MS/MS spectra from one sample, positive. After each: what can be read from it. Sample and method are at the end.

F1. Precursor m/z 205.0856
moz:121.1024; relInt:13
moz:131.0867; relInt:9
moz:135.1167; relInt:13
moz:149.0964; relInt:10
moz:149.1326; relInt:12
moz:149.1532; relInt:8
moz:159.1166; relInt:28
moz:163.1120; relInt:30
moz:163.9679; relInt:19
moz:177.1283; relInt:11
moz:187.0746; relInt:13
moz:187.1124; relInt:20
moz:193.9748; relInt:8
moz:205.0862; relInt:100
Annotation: Tentative composition C12H13O3+. A better scan would help confirm this. RT = 25.8 min

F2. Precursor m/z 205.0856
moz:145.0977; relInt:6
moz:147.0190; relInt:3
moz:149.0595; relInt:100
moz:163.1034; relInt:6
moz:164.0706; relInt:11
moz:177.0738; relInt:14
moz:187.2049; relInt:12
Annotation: Tentative composition C12H13O3+. (p = 0.82). RT = 25.8 min.
Peaks:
m/z 149.0595 C9H9O2+

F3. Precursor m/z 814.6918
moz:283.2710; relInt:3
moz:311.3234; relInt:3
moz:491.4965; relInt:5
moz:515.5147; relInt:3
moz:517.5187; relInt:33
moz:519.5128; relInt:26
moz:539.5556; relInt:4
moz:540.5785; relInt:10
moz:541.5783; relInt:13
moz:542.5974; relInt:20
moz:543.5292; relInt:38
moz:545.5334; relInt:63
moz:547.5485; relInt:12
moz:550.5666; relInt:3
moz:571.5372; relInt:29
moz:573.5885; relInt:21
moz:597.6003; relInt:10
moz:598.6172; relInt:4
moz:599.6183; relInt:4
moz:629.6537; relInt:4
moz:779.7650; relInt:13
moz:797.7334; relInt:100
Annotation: Tentative composition C51H92NO6+. A better scan would help confirm this. RT = 25.8 min

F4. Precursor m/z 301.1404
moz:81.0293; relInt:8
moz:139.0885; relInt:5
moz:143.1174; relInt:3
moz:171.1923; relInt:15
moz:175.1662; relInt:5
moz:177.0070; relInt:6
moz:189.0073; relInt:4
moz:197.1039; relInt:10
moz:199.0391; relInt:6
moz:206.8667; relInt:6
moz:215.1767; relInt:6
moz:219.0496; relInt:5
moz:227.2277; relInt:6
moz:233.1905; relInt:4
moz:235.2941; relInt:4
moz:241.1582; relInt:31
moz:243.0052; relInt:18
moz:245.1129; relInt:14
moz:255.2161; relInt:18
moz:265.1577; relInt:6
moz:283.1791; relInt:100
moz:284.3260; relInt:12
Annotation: Tentative composition C16H22NaO4+. A better scan would help confirm this. RT = 25.9 min

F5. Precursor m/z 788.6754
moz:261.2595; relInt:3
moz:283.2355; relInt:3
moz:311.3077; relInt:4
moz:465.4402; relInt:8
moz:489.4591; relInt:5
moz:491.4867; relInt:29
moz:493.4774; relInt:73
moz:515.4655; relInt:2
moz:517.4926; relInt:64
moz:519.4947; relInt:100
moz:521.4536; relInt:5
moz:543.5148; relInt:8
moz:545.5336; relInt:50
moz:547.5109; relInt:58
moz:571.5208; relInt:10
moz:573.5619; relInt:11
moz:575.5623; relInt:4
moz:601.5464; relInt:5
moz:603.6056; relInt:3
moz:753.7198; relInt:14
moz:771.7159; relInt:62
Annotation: Tentative composition C49H90NO6+. RT = 25.9 min

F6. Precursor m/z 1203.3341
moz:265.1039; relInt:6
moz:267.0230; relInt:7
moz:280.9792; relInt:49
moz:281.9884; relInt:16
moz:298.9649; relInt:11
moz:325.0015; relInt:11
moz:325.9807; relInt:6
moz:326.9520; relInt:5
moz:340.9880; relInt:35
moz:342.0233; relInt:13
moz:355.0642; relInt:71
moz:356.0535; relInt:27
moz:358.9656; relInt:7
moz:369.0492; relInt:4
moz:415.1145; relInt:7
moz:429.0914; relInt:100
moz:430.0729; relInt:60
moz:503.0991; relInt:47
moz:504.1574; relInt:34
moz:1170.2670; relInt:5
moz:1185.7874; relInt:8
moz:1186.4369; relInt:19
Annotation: Likely siloxane background ion. A better scan would help confirm this. (p = 0.93). RT = 25.9 min

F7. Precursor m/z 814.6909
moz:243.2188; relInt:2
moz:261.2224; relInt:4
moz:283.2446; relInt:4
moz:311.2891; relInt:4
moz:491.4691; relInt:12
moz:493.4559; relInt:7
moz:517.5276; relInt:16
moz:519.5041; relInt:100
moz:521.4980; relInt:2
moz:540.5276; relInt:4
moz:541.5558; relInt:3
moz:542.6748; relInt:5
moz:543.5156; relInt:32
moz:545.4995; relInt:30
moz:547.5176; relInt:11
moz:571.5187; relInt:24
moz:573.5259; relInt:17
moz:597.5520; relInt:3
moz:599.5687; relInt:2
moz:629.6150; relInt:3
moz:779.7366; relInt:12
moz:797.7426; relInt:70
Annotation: Tentative composition C51H92NO6+. A better scan would help confirm this. RT = 26.0 min

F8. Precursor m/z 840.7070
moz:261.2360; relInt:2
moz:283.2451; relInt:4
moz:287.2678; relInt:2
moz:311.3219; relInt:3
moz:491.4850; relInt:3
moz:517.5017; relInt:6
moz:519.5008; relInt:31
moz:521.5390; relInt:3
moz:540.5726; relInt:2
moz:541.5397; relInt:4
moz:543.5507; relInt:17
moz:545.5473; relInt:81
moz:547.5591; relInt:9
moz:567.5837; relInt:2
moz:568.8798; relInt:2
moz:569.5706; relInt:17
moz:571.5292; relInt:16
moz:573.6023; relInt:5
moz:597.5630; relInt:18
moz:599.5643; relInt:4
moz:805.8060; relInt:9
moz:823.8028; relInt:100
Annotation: Tentative composition C53H94NO6+. RT = 26.0 min

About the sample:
Source: Homo sapiens
Mass spectrometer: LTQ Orbitrap Velos
Study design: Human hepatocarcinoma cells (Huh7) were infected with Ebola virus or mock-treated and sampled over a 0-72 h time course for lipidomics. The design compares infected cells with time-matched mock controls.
Extract: chloroform/methanol lipid phase (MPLEx)
Time: 72 h
Treatment: mock infection (no virus)
Material: hepatocarcinoma cell line cells
Method: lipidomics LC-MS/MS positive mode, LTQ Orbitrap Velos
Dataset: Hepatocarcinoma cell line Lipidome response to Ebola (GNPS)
